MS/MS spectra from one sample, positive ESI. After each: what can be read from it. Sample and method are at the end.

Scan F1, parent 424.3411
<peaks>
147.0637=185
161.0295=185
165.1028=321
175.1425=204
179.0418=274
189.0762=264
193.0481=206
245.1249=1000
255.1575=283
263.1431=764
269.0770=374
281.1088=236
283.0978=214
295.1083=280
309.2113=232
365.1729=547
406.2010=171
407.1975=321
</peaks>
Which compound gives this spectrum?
Tentative composition C25H46NO4+. A better scan would help confirm this. Much of the strong signal is not assigned to this ion. Eluted at 6.6 min.

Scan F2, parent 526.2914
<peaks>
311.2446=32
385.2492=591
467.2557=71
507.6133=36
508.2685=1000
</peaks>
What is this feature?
Ion formula C27H45NO7P+; adduct and structure open. A better scan would help confirm this. Much of the strong signal is not assigned to this ion. Eluted at 6.6 min.

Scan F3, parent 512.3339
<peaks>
104.1068=739 (C5H14NO+)
184.0733=1000 (C5H15NO4P+)
258.1100=51 (C8H21NO6P+)
494.3245=123 (C24H49NO7P+ loss of H2O)
512.3344=563 (C24H51NO8P+ precursor)
</peaks>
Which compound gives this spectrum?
Tentatively the lipid LPC 16:0;O (C24H50NO8P, [M+H]+). Eluted at 6.6 min.

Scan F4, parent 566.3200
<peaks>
104.1069=386 (C5H14NO+)
146.9819=42 (C2H5NaO4P+)
507.2487=1000 (C25H41NaO7P+ loss of C3H9N)
566.3221=132 (C28H50NNaO7P+ precursor)
</peaks>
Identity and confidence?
Probably LPC 20:4, C28H50NO7P, as [M+Na]+. Eluted at 6.7 min.

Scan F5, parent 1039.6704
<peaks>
104.1069=547 (C5H14NO+)
124.9999=34
184.0733=1000 (C5H15NO4P+)
258.1103=33
502.3300=170
520.3403=862
521.3426=126
</peaks>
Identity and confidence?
Tentative composition C52H101N2O14P2+. Class: Glycerophospholipids. Eluted at 6.8 min.

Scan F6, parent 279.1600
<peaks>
104.1068=49
149.0233=1000 (C8H5O3+)
184.0735=57
240.0995=75
</peaks>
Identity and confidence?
[M+H]+ of C16H22O4; a weak lead is Dibutyl phthalate, CCCCOC(=O)c1ccccc1C(=O)OCCCC or something close to it. Class: Benzene and substituted derivatives. Eluted at 6.8 min.
Candidates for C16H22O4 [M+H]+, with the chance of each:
- Dibutyl phthalate, CCCCOC(=O)c1ccccc1C(=O)OCCCC (0.51)
- Diisobutyl phthalate, CC(C)COC(=O)c1ccccc1C(=O)OCC(C)C (0.07)
- MEHP, CCCCC(CC)COC(=O)c1ccccc1C(=O)O (0.05)
- none of these (0.37)

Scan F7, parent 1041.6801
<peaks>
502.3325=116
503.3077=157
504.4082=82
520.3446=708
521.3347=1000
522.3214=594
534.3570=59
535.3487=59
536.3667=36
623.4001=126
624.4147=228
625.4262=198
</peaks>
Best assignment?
Tentative composition C52H101N2O14P2+. The selected precursor is its M+2 isotope peak. Eluted at 6.9 min.

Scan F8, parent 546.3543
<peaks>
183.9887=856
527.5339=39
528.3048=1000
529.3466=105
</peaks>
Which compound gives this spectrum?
Tentative composition C28H53NO7P+. A better scan would help confirm this. Much of the strong signal is not assigned to this ion. Eluted at 7.1 min.

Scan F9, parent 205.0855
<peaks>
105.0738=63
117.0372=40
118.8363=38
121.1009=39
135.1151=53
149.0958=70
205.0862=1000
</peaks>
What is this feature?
Tentative composition C12H13O3+. Eluted at 7.1 min.

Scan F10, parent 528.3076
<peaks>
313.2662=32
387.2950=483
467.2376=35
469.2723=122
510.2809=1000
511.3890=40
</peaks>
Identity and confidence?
Tentative composition C27H47NO7P+. Much of the strong signal is not assigned to this ion. Eluted at 7.1 min.

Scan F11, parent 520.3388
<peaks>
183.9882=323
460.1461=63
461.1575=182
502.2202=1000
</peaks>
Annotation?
Tentative composition C26H51NO7P+. Much of the strong signal is not assigned to this ion. Eluted at 7.2 min.

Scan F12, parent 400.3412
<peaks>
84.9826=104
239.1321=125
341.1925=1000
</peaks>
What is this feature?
Ion formula C23H46NO4+; adduct and structure open. Much of the strong signal is not assigned to this ion. Eluted at 7.2 min.

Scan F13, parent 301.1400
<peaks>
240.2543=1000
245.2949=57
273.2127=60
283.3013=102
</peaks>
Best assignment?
Ion formula C16H22NaO4+; adduct and structure open. Another ion of the same compound would help confirm this. Much of the strong signal is not assigned to this ion. Eluted at 7.2 min.

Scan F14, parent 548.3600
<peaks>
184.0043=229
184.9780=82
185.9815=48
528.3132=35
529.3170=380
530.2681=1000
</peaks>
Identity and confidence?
Tentative composition C28H53NO7P+. The selected precursor is its M+2 isotope peak. Eluted at 7.3 min.

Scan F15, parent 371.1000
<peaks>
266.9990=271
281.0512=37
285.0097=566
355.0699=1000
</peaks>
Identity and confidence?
Reads as siloxane background ion. Eluted at 7.3 min.

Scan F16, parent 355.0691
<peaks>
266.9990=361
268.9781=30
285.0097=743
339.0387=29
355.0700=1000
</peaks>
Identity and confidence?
Reads as siloxane background ion. Eluted at 7.4 min.

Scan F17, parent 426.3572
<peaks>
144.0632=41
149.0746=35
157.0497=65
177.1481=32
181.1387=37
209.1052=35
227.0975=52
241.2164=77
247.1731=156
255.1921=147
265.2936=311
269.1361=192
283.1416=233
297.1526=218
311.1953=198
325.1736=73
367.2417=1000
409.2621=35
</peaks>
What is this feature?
Tentative composition C25H48NO4+. Much of the strong signal is not assigned to this ion. Eluted at 7.5 min.

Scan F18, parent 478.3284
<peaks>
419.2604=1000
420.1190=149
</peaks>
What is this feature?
Ion formula C24H49NO6P+; adduct and structure open. A better scan would help confirm this. Much of the strong signal is not assigned to this ion. Eluted at 7.5 min.

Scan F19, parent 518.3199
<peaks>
104.1068=413 (C5H14NO+)
146.9818=67 (C2H5NaO4P+)
313.2737=44 (C19H37O3+)
459.2480=1000 (C21H41NaO7P+ loss of C3H9N)
518.3220=102 (C24H50NNaO7P+ precursor)
</peaks>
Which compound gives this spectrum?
Probably LPC 16:0, C24H50NO7P, as [M+Na]+. Eluted at 7.5 min.

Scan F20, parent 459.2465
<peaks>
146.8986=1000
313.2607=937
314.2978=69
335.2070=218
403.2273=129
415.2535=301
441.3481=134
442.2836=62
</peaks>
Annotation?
Tentative composition C21H41NaO7P+. A better scan would help confirm this. Eluted at 7.6 min.

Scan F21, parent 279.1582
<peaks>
95.0853=50 (C7H11+)
109.1008=43 (C8H13+)
123.1164=35
137.1322=38
149.0232=1000 (C8H5O3+)
229.9239=56
</peaks>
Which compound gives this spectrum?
[M+H]+ of C16H22O4; a weak lead is Dibutyl phthalate, CCCCOC(=O)c1ccccc1C(=O)OCCCC or something close to it. Class: Benzene and substituted derivatives. Eluted at 7.6 min.
Candidates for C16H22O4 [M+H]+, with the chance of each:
- Dibutyl phthalate, CCCCOC(=O)c1ccccc1C(=O)OCCCC (0.51)
- Diisobutyl phthalate, CC(C)COC(=O)c1ccccc1C(=O)OCC(C)C (0.07)
- MEHP, CCCCC(CC)COC(=O)c1ccccc1C(=O)O (0.05)
- none of these (0.37)

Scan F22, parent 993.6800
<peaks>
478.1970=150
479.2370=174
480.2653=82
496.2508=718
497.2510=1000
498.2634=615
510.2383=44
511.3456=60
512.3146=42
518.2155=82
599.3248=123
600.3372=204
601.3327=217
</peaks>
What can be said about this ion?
Tentative composition C48H101N2O14P2+. The selected precursor is its M+2 isotope peak. Eluted at 7.7 min.

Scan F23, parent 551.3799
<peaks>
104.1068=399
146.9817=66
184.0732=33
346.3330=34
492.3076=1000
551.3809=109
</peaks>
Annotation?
Mass differences fit C3H9N to 492.3076. By mass alone: 104.1068 C5H14NO+. No formula scored well. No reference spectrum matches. Eluted at 7.7 min.

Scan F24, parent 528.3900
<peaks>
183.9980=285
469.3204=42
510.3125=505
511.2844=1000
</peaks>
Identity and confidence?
Tentative composition C29H54NO7+. A better scan would help confirm this. Much of the strong signal is not assigned to this ion. Eluted at 7.7 min.

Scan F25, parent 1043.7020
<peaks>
104.1069=481 (C5H14NO+)
184.0734=835 (C5H15NO4P+)
504.3456=162
522.3561=1000
</peaks>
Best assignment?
Ion formula C52H105N2O14P2+; adduct and structure open. Class: Glycerophospholipids. Eluted at 7.7 min.

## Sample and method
Species: Homo sapiens
Mass spectrometer: LTQ Velos ETD
Material: blood plasma
Clinical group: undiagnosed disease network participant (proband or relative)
Method: LC-MS/MS lipidomics, positive mode
Title: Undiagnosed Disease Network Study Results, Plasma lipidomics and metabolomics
